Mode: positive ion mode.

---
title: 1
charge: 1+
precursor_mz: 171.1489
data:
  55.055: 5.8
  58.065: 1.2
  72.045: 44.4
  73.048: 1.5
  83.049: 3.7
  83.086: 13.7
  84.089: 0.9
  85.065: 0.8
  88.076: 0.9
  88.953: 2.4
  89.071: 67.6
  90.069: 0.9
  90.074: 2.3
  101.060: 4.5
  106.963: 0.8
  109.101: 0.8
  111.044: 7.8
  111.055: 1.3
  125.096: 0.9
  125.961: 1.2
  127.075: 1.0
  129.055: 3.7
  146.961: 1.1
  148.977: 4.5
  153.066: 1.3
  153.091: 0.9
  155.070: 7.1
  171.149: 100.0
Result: Tentatively 3-Cyclohexyl-1,1-dimethylurea, CN(C)C(=O)NC1CCCCC1 or a related isomer (C9H18N2O, [M+H]+). Retention 12.0 min.
Peak formulas, by exact mass: 171.149: C9H19N2O+ precursor; 89.071: C3H9N2O+ loss of C6H10; 83.086: C6H11+ loss of C3H8N2O; 83.049: C5H7O+ loss of C4H12N2; 72.045: C3H6NO+ loss of C6H13N; 55.055: C4H7+ loss of C5H12N2O
Chance of each structure for C9H18N2O [M+H]+: 3-Cyclohexyl-1,1-dimethylurea, CN(C)C(=O)NC1CCCCC1, p=0.32; none of these, p=0.68

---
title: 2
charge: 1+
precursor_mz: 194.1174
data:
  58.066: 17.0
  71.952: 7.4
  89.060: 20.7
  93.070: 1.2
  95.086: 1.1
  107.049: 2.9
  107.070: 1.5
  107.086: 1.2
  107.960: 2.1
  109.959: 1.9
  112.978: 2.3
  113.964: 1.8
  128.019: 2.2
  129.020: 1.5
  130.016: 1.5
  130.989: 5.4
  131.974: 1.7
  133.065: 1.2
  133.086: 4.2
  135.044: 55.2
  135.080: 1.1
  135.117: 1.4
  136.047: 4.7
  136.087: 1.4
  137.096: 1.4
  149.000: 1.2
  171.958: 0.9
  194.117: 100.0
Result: Ion formula probably C11H16NO2+. May be an in-source fragment. Retention 12.2 min.
Peak formulas, by exact mass: 194.117: C11H16NO2+ precursor; 135.044: C8H7O2+ loss of C3H9N; 107.049: C7H7O+ loss of C4H9NO; 58.066: C3H8N+ loss of C8H8O2

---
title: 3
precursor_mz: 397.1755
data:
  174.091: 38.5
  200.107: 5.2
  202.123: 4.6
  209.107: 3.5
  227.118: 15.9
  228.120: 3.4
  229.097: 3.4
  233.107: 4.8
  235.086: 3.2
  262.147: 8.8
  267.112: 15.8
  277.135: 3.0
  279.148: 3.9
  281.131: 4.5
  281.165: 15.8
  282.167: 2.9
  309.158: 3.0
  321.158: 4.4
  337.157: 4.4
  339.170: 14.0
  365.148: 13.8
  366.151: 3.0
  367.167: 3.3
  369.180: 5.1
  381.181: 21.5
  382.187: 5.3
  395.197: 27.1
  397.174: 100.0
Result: Ion formula probably C22H25N2O5+. Retention 12.1 min.
Peak formulas, by exact mass: 397.174: C22H25N2O5+ precursor; 369.180: C21H25N2O4+ loss of CO; 367.167: C21H23N2O4+ loss of CH2O; 365.148: C21H21N2O4+ loss of CH4O; 339.170: C20H23N2O3+ loss of C2H2O2; 337.157: C20H21N2O3+ loss of C2H4O2; 309.158: C19H21N2O2+ loss of C3H4O3; 281.165: C18H21N2O+ loss of C4H4O4; 279.148: C18H19N2O+ loss of C4H6O4; 277.135: C18H17N2O+ loss of C4H8O4; 267.112: C16H15N2O2+ loss of C6H10O3; 262.147: C18H18N2+•; 235.086: C15H11N2O+ loss of C7H14O4; 233.107: C16H13N2+ loss of C6H12O5; 229.097: C13H13N2O2+ loss of C9H12O3; 227.118: C14H15N2O+ loss of C8H10O4; 209.107: C14H13N2+ loss of C8H12O5; 202.123: C13H16NO+ loss of C9H9NO4; 200.107: C13H14NO+ loss of C9H11NO4; 174.091: C11H12NO+

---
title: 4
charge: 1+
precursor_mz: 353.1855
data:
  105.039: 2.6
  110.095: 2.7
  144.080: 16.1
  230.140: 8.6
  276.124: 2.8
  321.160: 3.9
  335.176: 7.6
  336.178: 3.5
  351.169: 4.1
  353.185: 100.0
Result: C21H25N2O3+; most likely C21H24N2O3 as [M+H]+. No structure assigned. Retention 12.1 min.
Peak formulas, by exact mass: 353.185: C21H25N2O3+ precursor; 335.176: C21H23N2O2+ loss of H2O; 321.160: C20H21N2O2+ loss of CH4O; 144.080: C10H10N+

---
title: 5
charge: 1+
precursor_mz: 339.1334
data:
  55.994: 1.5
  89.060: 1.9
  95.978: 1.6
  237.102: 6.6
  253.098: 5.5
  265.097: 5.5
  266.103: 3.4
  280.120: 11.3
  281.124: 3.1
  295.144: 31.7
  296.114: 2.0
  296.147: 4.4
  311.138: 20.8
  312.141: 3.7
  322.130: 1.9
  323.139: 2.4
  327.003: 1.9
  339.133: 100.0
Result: Ion formula probably C19H19N2O4+. Retention 12.1 min.
Peak formulas, by exact mass: 339.133: C19H19N2O4+ precursor; 311.138: C18H19N2O3+ loss of CO; 295.144: C18H19N2O2+ loss of CO2; 280.120: C17H16N2O2+•; 265.097: C16H13N2O2+ loss of C3H6O2; 253.098: C15H13N2O2+ loss of C4H6O2; 237.102: C15H13N2O+ loss of C4H6O3

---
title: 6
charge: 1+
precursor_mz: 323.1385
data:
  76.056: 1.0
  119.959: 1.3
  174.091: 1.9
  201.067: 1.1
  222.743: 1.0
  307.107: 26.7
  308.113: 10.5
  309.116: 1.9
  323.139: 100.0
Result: Ion formula probably C19H19N2O3+. Retention 12.1 min.
Peak formulas, by exact mass: 323.139: C19H19N2O3+ precursor; 307.107: C18H15N2O3+ loss of CH4; 174.091: C11H12NO+ loss of C8H7NO2
Chance of each structure for C19H18N2O3 [M+H]+: COC(=O)c1cccc(Nc2cc(C)nc3ccc(OC)cc23)c1, p=0.10; methyl 4-[(6-methoxy-2-methylquinolin-4-yl)amino]benzoate, COC(=O)c1ccc(Nc2cc(C)nc3ccc(OC)cc23)cc1, p=0.04; none of these, p=0.86

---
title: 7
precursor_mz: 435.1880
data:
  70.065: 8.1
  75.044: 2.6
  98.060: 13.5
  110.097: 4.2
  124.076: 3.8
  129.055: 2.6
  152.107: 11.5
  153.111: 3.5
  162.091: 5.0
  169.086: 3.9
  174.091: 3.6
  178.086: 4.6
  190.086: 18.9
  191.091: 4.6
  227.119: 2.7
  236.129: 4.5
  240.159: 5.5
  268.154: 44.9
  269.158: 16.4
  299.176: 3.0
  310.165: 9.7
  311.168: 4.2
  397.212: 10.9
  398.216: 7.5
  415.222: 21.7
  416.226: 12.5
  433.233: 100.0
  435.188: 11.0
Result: Composition C23H28N2NaO5+; not identified further. This ion alone may not settle the call. Retention 12.0 min.

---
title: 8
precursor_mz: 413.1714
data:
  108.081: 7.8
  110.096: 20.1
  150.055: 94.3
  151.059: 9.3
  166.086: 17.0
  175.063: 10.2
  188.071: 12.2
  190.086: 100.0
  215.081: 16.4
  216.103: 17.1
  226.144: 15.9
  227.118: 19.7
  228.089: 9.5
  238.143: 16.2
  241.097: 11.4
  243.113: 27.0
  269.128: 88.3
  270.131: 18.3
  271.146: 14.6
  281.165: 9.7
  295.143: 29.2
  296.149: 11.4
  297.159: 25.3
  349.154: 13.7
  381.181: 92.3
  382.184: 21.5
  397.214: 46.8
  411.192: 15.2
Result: C22H25N2O6+; most likely C22H24N2O6 as [M+H]+. No structure assigned. A better scan would help confirm this. Retention 12.1 min.
Peak formulas, by exact mass: 349.154: C21H21N2O3+ loss of CH2O2 + H2O; 297.159: C18H21N2O2+ loss of C4H4O4; 295.143: C18H19N2O2+ loss of C4H6O4; 281.165: C18H21N2O+ loss of C4H4O5; 271.146: C16H19N2O2+ loss of C6H6O4; 269.128: C16H17N2O2+ loss of C6H8O4; 243.113: C14H15N2O2+ loss of C8H10O4; 241.097: C14H13N2O2+ loss of C8H12O4; 238.143: C13H20NO3+ loss of C9H5NO3; 227.118: C14H15N2O+ loss of C8H10O5; 226.144: C12H20NO3+ loss of C10H5NO3; 216.103: C13H14NO2+ loss of C9H11NO4; 215.081: C12H11N2O2+ loss of C10H14O4; 190.086: C11H12NO2+; 188.071: C11H10NO2+; 175.063: C10H9NO2+•; 166.086: C9H12NO2+; 150.055: C8H8NO2+; 110.096: C7H12N+; 108.081: C7H10N+

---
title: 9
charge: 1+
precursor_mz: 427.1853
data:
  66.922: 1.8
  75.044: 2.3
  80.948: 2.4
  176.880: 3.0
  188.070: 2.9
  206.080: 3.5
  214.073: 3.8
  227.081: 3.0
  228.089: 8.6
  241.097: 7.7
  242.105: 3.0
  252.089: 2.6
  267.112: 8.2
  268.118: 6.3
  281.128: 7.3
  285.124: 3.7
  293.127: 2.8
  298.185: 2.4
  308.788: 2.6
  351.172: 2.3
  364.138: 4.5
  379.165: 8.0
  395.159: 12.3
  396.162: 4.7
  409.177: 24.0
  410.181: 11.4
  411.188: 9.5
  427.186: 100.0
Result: Ion formula probably C23H27N2O6+. Retention 12.1 min.
Peak formulas, by exact mass: 427.186: C23H27N2O6+ precursor; 409.177: C23H25N2O5+ loss of H2O; 395.159: C22H23N2O5+ loss of CH4O; 379.165: C22H23N2O4+ loss of CH4O2; 351.172: C21H23N2O3+ loss of C2H4O3; 293.127: C18H17N2O2+ loss of C5H10O4; 285.124: C16H17N2O3+ loss of C7H10O3; 281.128: C17H17N2O2+ loss of C6H10O4; 268.118: C13H18NO5+ loss of C10H9NO; 267.112: C16H15N2O2+ loss of C7H12O4; 252.089: C15H12N2O2+•; 242.105: C14H14N2O2+•; 241.097: C14H13N2O2+ loss of C9H14O4; 228.089: C13H12N2O2+•; 227.081: C13H11N2O2+; 214.073: C12H10N2O2+•; 206.080: C11H12NO3+; 188.070: C11H10NO2+; 75.044: C3H7O2+

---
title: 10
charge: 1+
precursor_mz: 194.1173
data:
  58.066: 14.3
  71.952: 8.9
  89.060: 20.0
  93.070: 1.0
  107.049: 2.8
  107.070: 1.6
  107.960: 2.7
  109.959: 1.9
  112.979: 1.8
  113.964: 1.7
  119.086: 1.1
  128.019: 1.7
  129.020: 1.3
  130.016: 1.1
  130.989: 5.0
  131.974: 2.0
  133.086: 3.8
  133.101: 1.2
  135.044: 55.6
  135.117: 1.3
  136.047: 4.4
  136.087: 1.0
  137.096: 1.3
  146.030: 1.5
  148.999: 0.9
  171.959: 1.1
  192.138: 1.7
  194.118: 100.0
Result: Ion formula probably C11H16NO2+. May be an in-source fragment. Retention 12.1 min.
Peak formulas, by exact mass: 194.118: C11H16NO2+ precursor; 135.044: C8H7O2+ loss of C3H9N; 107.049: C7H7O+ loss of C4H9NO; 58.066: C3H8N+ loss of C8H8O2

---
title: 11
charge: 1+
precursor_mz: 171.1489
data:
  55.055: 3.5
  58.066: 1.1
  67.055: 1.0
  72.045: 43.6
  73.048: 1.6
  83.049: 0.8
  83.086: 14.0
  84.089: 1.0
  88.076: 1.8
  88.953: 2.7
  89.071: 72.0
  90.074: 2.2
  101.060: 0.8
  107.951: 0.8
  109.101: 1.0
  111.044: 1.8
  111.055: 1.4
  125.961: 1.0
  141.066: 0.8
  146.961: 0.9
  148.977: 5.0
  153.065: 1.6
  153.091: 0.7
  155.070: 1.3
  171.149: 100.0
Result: C9H19N2O+; most likely C9H18N2O as [M+H]+. No structure assigned. Retention 12.1 min.
Peak formulas, by exact mass: 171.149: C9H19N2O+ precursor; 89.071: C3H9N2O+ loss of C6H10; 83.086: C6H11+ loss of C3H8N2O; 72.045: C3H6NO+ loss of C6H13N; 55.055: C4H7+ loss of C5H12N2O
Chance of each structure for C9H18N2O [M+H]+: 3-Cyclohexyl-1,1-dimethylurea, CN(C)C(=O)NC1CCCCC1, p=0.14; none of these, p=0.86

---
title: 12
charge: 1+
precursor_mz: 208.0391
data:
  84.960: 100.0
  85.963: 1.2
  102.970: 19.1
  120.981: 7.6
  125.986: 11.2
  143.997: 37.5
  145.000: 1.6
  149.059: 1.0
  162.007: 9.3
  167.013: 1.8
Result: Reads as calcium adduct ion (CaC7H10N3O2+). Retention 12.1 min.

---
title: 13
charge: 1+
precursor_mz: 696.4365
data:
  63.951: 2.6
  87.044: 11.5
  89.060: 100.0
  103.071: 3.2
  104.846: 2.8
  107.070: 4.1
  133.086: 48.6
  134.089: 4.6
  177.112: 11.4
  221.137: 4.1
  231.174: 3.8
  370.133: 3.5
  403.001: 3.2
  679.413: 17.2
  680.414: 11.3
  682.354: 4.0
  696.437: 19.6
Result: [M+NH4]+ of C30H62O16, probably HO-PEG15-OH, OCCOCCOCCOCCOCCOCCOCCOCCOCCOCCOCCOCCOCCOCCOCCO. Likely class: Organooxygen compounds. Retention 12.0 min.
Peak formulas, by exact mass: 696.437: C30H66NO16+ precursor; 679.413: C30H63O16+ loss of NH3; 221.137: C10H21O5+ (piece *CCOCCOCCOCCOCCO); 177.112: C8H17O4+ (piece *CCOCCOCCOCCO); 133.086: C6H13O3+ (piece *CCOCCOCCO); 107.070: C4H11O3+ (piece *OCCOCCO); 89.060: C4H9O2+ (piece *CCOCCO); 87.044: C4H7O2+
Chance of each structure for C30H62O16 [M+NH4]+: HO-PEG15-OH, OCCOCCOCCOCCOCCOCCOCCOCCOCCOCCOCCOCCOCCOCCOCCO, p=0.86; none of these, p=0.14

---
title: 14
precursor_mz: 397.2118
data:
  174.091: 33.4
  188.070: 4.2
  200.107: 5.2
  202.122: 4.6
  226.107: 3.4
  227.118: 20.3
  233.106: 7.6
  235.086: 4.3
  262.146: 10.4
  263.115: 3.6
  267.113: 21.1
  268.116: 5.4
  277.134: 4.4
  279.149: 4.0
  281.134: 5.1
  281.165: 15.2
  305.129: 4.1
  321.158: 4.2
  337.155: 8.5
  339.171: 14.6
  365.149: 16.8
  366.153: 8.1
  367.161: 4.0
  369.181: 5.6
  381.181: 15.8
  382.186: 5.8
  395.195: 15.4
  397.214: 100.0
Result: C23H29N2O4+; most likely C23H28N2O4 as [M+H]+. No structure assigned. Retention 12.1 min.
Peak formulas, by exact mass: 397.214: C23H29N2O4+ precursor; 381.181: C22H25N2O4+ loss of CH4; 369.181: C21H25N2O4+ loss of C2H4; 339.171: C20H23N2O3+ loss of C3H6O; 337.155: C20H21N2O3+ loss of C3H8O; 321.158: C20H21N2O2+ loss of C3H8O2; 281.165: C18H21N2O+ loss of C5H8O3; 281.134: C22H17+ loss of CH12N2O4; 279.149: C18H19N2O+ loss of C5H10O3; 277.134: C18H17N2O+ loss of C5H12O3; 267.113: C16H15N2O2+ loss of C7H14O2; 263.115: C14H17NO4+•; 262.146: C18H18N2+•; 235.086: C15H11N2O+ loss of C8H18O3; 233.106: C16H13N2+ loss of C7H16O4; 227.118: C14H15N2O+ loss of C9H14O3; 226.107: C11H16NO4+ loss of C12H13N; 202.122: C13H16NO+ loss of C10H13NO3; 200.107: C13H14NO+ loss of C10H15NO3; 188.070: C11H10NO2+; 174.091: C11H12NO+

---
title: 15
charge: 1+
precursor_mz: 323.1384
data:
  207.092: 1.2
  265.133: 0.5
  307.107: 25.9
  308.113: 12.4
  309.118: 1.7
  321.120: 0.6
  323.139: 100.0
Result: Ion formula probably C19H19N2O3+. Retention 12.1 min.
Peak formulas, by exact mass: 323.139: C19H19N2O3+ precursor; 307.107: C18H15N2O3+ loss of CH4; 207.092: C14H11N2+ loss of C5H8O3

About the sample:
Source: Mitragyna speciosa
Mass spectrometer: Q Exactive Plus
Material: leaf
Method: positive mode, Q Exactive Plus
Strain: red vein
Data set: Mitragyna speciosa alkaloid fraction from MeOH crude extract
Tags: Natural Product
